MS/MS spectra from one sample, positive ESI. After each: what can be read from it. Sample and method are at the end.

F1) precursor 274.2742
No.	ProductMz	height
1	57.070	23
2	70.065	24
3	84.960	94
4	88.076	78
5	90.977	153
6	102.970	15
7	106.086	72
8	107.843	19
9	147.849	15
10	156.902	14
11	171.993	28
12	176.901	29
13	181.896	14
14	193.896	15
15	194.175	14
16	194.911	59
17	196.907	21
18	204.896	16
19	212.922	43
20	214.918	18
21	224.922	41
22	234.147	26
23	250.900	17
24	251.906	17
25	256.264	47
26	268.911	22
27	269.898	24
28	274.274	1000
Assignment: Ion formula probably C16H36NO2+. Elutes at 9.7 min.

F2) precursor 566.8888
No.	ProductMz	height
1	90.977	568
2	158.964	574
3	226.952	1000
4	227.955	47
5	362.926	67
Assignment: Reads as inorganic or metal-containing ion. Elutes at 9.7 min.

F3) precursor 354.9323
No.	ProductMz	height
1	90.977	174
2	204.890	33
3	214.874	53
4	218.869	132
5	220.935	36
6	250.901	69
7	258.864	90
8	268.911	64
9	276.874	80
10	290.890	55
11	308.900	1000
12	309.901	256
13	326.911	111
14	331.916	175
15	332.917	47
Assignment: Reads as inorganic or metal-containing ion. Elutes at 9.7 min.

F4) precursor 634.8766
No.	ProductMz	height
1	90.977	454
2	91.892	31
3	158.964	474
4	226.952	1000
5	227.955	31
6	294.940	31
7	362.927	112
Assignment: Reads as inorganic or metal-containing ion. Elutes at 9.7 min.

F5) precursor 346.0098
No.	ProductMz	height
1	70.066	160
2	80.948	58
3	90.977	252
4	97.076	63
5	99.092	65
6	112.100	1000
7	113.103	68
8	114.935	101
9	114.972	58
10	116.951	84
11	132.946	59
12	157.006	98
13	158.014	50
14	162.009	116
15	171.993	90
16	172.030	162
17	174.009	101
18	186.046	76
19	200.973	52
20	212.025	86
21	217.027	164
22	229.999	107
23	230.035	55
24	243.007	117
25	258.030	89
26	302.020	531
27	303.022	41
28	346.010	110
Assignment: Likely iron adduct ion: FeC10H14N2O8+. This scan alone may not settle the call. Elutes at 9.7 min.

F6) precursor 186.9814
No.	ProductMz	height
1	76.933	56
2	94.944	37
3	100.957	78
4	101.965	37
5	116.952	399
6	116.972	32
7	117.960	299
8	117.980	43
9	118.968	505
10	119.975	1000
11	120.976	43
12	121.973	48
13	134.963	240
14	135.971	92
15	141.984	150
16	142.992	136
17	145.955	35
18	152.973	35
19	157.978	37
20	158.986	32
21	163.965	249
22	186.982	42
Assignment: Reads as inorganic or metal-containing ion. Elutes at 9.7 min.

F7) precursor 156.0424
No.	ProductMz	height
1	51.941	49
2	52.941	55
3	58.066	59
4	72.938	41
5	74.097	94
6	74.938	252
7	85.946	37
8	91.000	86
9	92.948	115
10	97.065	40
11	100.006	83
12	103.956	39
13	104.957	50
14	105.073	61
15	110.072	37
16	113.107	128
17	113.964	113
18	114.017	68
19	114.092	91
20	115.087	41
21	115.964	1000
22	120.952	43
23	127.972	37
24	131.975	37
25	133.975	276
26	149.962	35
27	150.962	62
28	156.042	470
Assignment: Reads as inorganic or metal-containing ion. This scan alone may not settle the call. Elutes at 9.7 min.

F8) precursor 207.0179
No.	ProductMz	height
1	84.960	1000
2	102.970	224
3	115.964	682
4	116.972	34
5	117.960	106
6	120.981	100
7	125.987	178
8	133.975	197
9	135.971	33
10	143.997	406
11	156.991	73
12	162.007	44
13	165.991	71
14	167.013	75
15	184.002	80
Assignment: Reads as inorganic or metal-containing ion. Elutes at 9.7 min.

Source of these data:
MS platform: Q Exactive
Run type: blank
Title: Nicotine Feeding Response Metabolomics
MassIVE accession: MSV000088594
